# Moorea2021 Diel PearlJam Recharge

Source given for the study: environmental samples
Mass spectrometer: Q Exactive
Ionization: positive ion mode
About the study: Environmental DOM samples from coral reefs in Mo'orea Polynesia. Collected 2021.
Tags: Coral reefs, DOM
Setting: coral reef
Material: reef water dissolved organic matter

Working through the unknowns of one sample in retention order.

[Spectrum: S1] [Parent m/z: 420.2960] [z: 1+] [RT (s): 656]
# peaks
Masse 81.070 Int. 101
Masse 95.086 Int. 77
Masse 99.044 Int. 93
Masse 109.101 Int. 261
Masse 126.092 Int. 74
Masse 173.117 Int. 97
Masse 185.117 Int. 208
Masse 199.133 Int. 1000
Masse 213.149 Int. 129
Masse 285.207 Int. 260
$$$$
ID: Tentative composition C21H42NO7+. Estimated probability 0.54.
Structure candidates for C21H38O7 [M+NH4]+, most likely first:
0.13 Erythronolide B, CCC1OC(=O)C(C)C(O)C(C)C(O)C(C)(O)CC(C)C(=O)C(C)C(O)C1C
0.05 CCC1OC(=O)C(C)C(O)C(C)C(O)C(OC)CC(C)C(=O)C(C)C(O)C1C
0.03 CC1CC(C)C(O)C(C)C(O)C(C)C(=O)OC(CCO)C(C)C(O)C(C)C1=O
0.79 other
Fragment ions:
81.070 C6H9+
95.086 C7H11+
99.044 C5H7O2+
109.101 C8H13+
126.092 C7H12NO+
173.117 C9H17O3+
185.117 C10H17O3+
199.133 C11H19O3+
213.149 C12H21O3+
285.207 C16H29O4+

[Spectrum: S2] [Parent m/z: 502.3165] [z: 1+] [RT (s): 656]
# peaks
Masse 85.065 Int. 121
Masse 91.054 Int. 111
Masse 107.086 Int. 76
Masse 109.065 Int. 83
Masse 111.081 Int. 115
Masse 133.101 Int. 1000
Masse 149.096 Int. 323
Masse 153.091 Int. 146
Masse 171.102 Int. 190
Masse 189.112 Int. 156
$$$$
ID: Likely CCCc1ccc(C2OC(C(O)CO)C3OC(c4ccc(CCC)cc4)OC(CCC)C3O2)cc1 (C29H40O6, [M+NH4]+). Estimated probability 0.78.
Structure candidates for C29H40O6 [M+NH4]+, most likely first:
0.78 CCCc1ccc(C2OC(C(O)CO)C3OC(c4ccc(CCC)cc4)OC(CCC)C3O2)cc1
0.22 other
Fragment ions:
85.065 C5H9O+
91.054 C7H7+ benzyl/tropylium
107.086 C8H11+
109.065 C7H9O+
111.081 C7H11O+
133.101 C10H13+
149.096 C10H13O+
153.091 C9H13O2+
171.102 C9H15O3+
189.112 C9H17O4+

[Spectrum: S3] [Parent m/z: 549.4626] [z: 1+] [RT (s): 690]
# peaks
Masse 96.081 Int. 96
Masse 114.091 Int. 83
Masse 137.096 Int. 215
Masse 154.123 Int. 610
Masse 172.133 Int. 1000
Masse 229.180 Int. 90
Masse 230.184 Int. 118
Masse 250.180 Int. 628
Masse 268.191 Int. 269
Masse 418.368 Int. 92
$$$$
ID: Ranked ion formulas (unconfirmed): C33H61N2O4+, score 0.89. Assuming C33H61N2O4+: main product ions: 418.368 C27H48NO2+, 268.191 C15H26NO3+, 250.180 C15H24NO2+, 229.180 C13H25O3+, 172.133 C9H18NO2+, 154.123 C9H16NO+, 137.096 C9H13O+, 114.091 C6H12NO+, 96.081 C6H10N+.
